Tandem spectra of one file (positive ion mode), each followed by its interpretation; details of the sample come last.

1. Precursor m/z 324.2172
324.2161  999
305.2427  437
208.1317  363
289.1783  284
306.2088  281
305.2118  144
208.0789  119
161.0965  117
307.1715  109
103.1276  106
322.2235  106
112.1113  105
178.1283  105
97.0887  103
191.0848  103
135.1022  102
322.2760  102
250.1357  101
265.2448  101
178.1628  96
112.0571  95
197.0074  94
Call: Best ion formula, uncertain: C18H30NO4+. A better scan would help confirm this. Retention time: 281 s.

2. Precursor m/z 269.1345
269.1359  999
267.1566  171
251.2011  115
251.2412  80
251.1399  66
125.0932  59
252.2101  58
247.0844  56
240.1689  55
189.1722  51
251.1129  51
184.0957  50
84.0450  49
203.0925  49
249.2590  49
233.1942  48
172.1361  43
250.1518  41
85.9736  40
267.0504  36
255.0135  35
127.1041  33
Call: By mass alone: 84.0450 C4H6NO+. Retention time: 295 s.

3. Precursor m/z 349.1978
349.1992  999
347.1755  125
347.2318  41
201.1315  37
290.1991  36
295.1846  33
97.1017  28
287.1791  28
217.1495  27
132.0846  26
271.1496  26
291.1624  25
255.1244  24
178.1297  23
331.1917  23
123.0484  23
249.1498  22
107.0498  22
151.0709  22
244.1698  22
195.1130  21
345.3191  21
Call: Best ion formula, uncertain: C18H30NaO5+. Another ion of the same compound would help confirm this. Retention time: 289 s.

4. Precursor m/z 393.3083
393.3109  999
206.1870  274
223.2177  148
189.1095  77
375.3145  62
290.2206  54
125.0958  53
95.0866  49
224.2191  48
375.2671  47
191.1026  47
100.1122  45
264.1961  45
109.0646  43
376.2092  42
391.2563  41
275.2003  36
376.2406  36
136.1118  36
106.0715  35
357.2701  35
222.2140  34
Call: By mass alone: 100.1122 C6H14N+, 95.0866 C7H11+. Retention time: 293 s.

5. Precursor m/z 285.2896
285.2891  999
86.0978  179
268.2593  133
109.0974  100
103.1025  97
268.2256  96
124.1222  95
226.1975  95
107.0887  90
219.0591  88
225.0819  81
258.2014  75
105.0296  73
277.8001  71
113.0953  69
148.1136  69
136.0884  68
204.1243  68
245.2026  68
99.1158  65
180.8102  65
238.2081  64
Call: Best ion formula, uncertain: C17H37N2O+. A better scan would help confirm this. Retention time: 285 s.

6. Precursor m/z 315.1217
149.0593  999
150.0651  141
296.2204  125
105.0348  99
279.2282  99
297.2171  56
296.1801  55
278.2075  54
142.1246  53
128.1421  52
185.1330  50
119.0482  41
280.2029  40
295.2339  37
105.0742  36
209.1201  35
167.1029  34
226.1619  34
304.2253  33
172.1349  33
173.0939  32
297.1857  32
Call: Best ion formula, uncertain: C18H19O5+. Estimated probability 0.57. Retention time: 297 s.
Possible structures for C18H18O5 [M+H]+ (probability): 0.40 Diethylene glycol dibenzoate, O=C(OCCOCCOC(=O)c1ccccc1)c1ccccc1; 0.60 none of these
Peak formulas, by exact mass: 105.0348 C7H5O+; 119.0482 C8H7O+; 149.0593 C9H9O2+; 185.1330 C14H17+

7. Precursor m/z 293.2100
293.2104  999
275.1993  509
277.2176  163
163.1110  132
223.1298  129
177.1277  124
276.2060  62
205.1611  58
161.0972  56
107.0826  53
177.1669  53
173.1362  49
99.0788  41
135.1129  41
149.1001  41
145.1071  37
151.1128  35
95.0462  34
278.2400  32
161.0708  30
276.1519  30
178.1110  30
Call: Best ion formula, uncertain: C18H29O3+. Estimated probability 0.88. Retention time: 292 s.
Peak formulas, by exact mass: 99.0788 C6H11O+; 151.1128 C10H15O+; 161.0972 C11H13O+; 163.1110 C11H15O+; 177.1277 C12H17O+; 205.1611 C14H21O+; 275.1993 C18H27O2+; 293.2104 C18H29O3+ (precursor)

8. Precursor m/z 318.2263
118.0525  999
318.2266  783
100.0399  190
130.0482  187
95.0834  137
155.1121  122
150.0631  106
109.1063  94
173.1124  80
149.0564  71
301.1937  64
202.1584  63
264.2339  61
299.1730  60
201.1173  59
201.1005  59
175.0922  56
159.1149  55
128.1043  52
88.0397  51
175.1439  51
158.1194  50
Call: Best ion formula, uncertain: C16H32NO5+. A better scan would help confirm this. Some main peaks are unassigned, so the spectrum may be mixed. Retention time: 296 s.

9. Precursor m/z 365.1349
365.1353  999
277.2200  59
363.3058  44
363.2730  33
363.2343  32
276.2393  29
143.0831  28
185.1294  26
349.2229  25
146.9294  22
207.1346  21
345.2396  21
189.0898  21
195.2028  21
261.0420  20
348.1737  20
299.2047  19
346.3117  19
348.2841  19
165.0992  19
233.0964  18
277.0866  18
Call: Composition C20H22NaO5+; not identified further. Another ion of the same compound would help confirm this. Retention time: 293 s.

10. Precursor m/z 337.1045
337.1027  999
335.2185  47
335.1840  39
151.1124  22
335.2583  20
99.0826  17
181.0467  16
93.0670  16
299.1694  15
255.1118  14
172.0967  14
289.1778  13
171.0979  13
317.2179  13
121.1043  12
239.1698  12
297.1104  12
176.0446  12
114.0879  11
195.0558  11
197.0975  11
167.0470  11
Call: Composition C18H18NaO5+; not identified further. Another ion of the same compound would help confirm this. Retention time: 289 s.

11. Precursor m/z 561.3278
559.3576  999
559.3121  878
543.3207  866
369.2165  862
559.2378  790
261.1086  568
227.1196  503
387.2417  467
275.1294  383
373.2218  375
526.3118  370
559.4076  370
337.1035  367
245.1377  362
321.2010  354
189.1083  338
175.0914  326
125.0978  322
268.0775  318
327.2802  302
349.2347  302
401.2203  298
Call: Best ion formula, uncertain: C28H49O11+. A better scan would help confirm this. Retention time: 300 s.

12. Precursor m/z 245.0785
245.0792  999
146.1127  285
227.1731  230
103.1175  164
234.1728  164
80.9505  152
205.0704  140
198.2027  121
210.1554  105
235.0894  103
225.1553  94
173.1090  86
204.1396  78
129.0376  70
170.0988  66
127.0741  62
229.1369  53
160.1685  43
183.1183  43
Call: Best ion formula, uncertain: C12H14NaO4+. Another ion of the same compound would help confirm this. Some main peaks are unassigned, so the spectrum may be mixed. Retention time: 283 s.

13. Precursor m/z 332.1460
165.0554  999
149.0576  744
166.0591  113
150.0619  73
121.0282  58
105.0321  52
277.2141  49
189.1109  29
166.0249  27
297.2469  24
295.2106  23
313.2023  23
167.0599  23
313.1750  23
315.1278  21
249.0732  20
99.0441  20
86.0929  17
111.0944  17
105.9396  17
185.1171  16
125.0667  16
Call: Best ion formula, uncertain: C18H22NO5+. A better scan would help confirm this. Estimated probability 0.81. Retention time: 284 s.
Peak formulas, by exact mass: 105.0321 C7H5O+; 121.0282 C7H5O2+; 165.0554 C9H9O3+

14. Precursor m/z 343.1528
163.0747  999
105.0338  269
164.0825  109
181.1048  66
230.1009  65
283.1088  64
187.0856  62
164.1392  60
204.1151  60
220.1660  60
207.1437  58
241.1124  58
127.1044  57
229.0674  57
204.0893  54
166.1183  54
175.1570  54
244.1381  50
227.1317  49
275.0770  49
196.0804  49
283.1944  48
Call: Tentatively Di(propylene glycol) dibenzoate, CC(COCC(C)OC(=O)c1ccccc1)OC(=O)c1ccccc1 (C20H22O5, [M+H]+). Class: Benzene and substituted derivatives. Estimated probability 0.55. Retention time: 298 s.
Possible structures for C20H22O5 [M+H]+ (probability): 0.55 Di(propylene glycol) dibenzoate, CC(COCC(C)OC(=O)c1ccccc1)OC(=O)c1ccccc1; 0.08 2-(2-benzoyloxypropoxy)propyl benzoate, CC(COC(=O)c1ccccc1)OCC(C)OC(=O)c1ccccc1; 0.06 3-(3-benzoyloxypropoxy)propyl benzoate, O=C(OCCCOCCCOC(=O)c1ccccc1)c1ccccc1; 0.31 none of these
Peak formulas, by exact mass: 105.0338 C7H5O+; 163.0747 C10H11O2+; 229.0674 C17H9O+

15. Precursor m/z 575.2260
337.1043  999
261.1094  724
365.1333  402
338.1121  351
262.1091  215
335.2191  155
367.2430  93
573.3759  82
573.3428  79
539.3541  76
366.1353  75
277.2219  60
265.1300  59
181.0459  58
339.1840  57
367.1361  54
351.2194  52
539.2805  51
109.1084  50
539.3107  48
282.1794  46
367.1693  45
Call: Ion C31H36NaO9+, likely [M+Na]+ of C31H36O9; structure open. Estimated probability 0.73. Retention time: 281 s.
Peak formulas, by exact mass: 181.0459 C7H10NaO4+; 265.1300 C11H21O7+; 339.1840 C18H27O6+; 351.2194 C20H31O5+; 365.1333 C20H22NaO5+

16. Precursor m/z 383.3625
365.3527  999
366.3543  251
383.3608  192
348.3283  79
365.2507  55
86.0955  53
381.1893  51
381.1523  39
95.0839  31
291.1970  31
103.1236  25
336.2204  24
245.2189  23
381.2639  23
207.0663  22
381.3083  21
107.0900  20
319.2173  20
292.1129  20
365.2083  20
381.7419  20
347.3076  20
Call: Best ion formula, uncertain: C23H47N2O2+. Estimated probability 0.60. Retention time: 297 s.
Possible structures for C23H46N2O2 [M+H]+ (probability): 0.19 N-[3-(dimethylamino)propyl]-12-hydroxyoctadec-9-enamide, CCCCCCC(O)CC=CCCCCCCCC(=O)NCCCN(C)C; 0.03 12-hydroxy-N',N'-dimethyl-N-propyloctadec-9-enehydrazide, CCCCCCC(O)CC=CCCCCCCCC(=O)N(CCC)N(C)C; 0.78 none of these
Peak formulas, by exact mass: 86.0955 C5H12N+; 348.3283 C23H42NO+; 365.3527 C23H45N2O+; 383.3608 C23H47N2O2+ (precursor)

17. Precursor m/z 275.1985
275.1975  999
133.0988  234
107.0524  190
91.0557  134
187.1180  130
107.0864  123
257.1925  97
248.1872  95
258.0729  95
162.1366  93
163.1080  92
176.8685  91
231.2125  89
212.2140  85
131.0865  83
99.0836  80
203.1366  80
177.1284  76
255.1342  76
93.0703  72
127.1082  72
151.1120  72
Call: Composition C18H27O2+; not identified further. A better scan would help confirm this. Retention time: 299 s.

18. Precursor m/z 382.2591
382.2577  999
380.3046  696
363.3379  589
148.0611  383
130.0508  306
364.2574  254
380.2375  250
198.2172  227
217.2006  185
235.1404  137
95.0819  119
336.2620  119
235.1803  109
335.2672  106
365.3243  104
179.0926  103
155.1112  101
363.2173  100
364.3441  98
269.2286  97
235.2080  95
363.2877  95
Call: Composition C21H36NO5+; not identified further. A better scan would help confirm this. Retention time: 283 s.

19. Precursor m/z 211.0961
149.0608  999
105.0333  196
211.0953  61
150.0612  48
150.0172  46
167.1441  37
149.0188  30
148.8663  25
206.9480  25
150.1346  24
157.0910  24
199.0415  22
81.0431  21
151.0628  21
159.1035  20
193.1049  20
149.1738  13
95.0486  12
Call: Likely 2-(2-Hydroxyethoxy)ethyl benzoate, O=C(OCCOCCO)c1ccccc1 (C11H14O4, [M+H]+). Class: Benzene and substituted derivatives. A better scan would help confirm this. Estimated probability 0.76. Retention time: 295 s.
Possible structures for C11H14O4 [M+H]+ (probability): 0.76 2-(2-Hydroxyethoxy)ethyl benzoate, O=C(OCCOCCO)c1ccccc1; 0.24 none of these
Peak formulas, by exact mass: 105.0333 C7H5O+ benzoyl; 149.0608 C9H9O2+ (piece *CCOC(=O)c1ccccc1); 211.0953 C11H15O4+ (precursor)

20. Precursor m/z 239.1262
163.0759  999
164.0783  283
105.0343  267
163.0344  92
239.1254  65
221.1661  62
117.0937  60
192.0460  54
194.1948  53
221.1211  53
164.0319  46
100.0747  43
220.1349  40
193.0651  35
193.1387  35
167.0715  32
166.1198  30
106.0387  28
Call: Ion C13H19O4+, likely [M+H]+ of C13H18O4; structure open. Class: Benzene and substituted derivatives. A better scan would help confirm this. Estimated probability 0.92. Retention time: 280 s.
Possible structures for C13H18O4 [M+H]+ (probability): 0.17 1-(2-hydroxypropoxy)propan-2-yl benzoate, CC(O)COCC(C)OC(=O)c1ccccc1; 0.08 1-(1-hydroxypropan-2-yloxy)propan-2-yl benzoate, CC(CO)OCC(C)OC(=O)c1ccccc1; 0.08 2-(2-hydroxypropoxy)propyl benzoate, CC(O)COC(C)COC(=O)c1ccccc1; 0.05 3-(3-hydroxypropoxy)propyl benzoate, O=C(OCCCOCCCO)c1ccccc1; 0.04 2-(1-hydroxypropan-2-yloxy)propyl benzoate, CC(CO)OC(C)COC(=O)c1ccccc1; 0.58 none of these
Peak formulas, by exact mass: 105.0343 C7H5O+; 163.0759 C10H11O2+; 239.1254 C13H19O4+ (precursor)

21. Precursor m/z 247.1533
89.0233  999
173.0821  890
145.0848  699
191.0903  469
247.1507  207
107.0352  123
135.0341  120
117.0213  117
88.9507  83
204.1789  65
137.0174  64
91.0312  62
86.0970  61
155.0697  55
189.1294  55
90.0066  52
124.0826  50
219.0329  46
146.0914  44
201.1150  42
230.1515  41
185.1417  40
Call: Likely dibutyl (s)-malate, CCCCOC(=O)CC(O)C(=O)OCCCC (C12H22O5, [M+H]+). Estimated probability 0.71. Retention time: 292 s.
Possible structures for C12H22O5 [M+H]+ (probability): 0.71 dibutyl (s)-malate, CCCCOC(=O)CC(O)C(=O)OCCCC; 0.29 none of these
Peak formulas, by exact mass: 89.0233 C3H5O3+; 107.0352 C3H7O4+; 145.0848 C7H13O3+; 173.0821 C8H13O4+; 191.0903 C8H15O5+

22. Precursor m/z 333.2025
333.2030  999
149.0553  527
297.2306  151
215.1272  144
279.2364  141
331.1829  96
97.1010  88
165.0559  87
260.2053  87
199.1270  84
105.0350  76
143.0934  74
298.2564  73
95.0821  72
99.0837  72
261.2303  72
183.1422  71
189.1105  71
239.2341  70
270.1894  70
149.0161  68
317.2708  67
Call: Best ion formula, uncertain: C20H29O4+. A better scan would help confirm this. Retention time: 300 s.

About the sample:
Organism or sample type: Homo sapiens
Acquired on: maXis
Study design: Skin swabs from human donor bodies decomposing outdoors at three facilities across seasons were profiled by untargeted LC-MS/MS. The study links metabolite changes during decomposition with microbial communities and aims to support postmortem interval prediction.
Extract: 80% methanol
Method: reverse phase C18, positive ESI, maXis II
Treatment: decomposition of donor body outdoors
Clinical group: deceased
Material: skin swab
Title: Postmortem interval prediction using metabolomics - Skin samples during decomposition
